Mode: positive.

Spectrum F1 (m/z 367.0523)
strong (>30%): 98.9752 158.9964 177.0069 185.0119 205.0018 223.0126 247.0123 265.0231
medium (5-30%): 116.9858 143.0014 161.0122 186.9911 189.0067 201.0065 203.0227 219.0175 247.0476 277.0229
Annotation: Reads as metal adduct ion. tR 0.4 min.

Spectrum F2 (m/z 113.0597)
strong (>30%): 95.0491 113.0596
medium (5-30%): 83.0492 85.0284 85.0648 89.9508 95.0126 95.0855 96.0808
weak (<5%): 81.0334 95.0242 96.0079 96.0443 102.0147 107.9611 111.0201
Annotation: C6H9O2+; most likely C6H8O2 as [M+H]+. No structure assigned. tR 0.5 min.
Fragment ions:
- 83.0492 C5H7O+ (loss of CH2O)
- 85.0284 C4H5O2+ (loss of C2H4)
- 85.0648 C5H9O+ (loss of CO)
- 95.0491 C6H7O+ (loss of H2O)
- 113.0596 C6H9O2+ precursor
Candidates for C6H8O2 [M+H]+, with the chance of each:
- 3-Methyl-1,2-cyclopentanedione, CC1CCC(=O)C1=O (6%)
- 4-methyl-2-oxopent-3-enal, CC(C)=CC(=O)C=O (6%)
- 2-methylpent-2-enedial, CC(C=O)=CCC=O (3%)
- something else (85%)

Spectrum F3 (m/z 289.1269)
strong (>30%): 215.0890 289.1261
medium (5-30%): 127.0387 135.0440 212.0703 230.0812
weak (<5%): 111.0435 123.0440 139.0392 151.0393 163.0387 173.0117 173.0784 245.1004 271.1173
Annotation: By mass alone: 139.0392 C7H7O3+, 127.0387 C6H7O3+, 123.0440 C7H7O2+. Ranked ion formulas (unconfirmed): C11H22NaO7+, score 0.14. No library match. tR 0.6 min.

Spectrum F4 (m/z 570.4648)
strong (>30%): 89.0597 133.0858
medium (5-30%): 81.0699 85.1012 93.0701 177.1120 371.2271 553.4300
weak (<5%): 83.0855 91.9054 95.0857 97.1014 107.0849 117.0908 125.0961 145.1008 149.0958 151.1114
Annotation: By mass alone: 93.0701 C7H9+, 89.0597 C4H9O2+, 85.1012 C6H13+, 81.0699 C6H9+. No confident formula. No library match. tR 6.7 min.

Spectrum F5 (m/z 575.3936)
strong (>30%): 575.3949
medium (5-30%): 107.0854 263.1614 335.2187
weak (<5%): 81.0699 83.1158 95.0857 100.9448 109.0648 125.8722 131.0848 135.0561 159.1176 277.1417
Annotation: By mass alone: 131.0848 C10H11+, 109.0648 C7H9O+, 107.0854 C8H11+, 95.0857 C7H11+, 81.0699 C6H9+. No confident formula. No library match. tR 7.1 min.

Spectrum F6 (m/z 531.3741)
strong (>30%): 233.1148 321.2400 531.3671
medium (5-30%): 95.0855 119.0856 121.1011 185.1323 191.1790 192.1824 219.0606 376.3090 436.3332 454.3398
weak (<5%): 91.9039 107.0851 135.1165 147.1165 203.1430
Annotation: By mass alone: 147.1165 C11H15+, 135.1165 C10H15+, 119.0856 C9H11+, 107.0851 C8H11+, 95.0855 C7H11+. No confident formula. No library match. tR 7.6 min.

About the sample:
Species named by the depositors: Homo sapiens
Instrument: Q Exactive
Study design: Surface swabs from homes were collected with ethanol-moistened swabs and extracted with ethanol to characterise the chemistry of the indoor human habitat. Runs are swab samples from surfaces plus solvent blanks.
Setting: house
Extract: ethanol
Material: surface swab
Study: Homechem LCMS data
Tags: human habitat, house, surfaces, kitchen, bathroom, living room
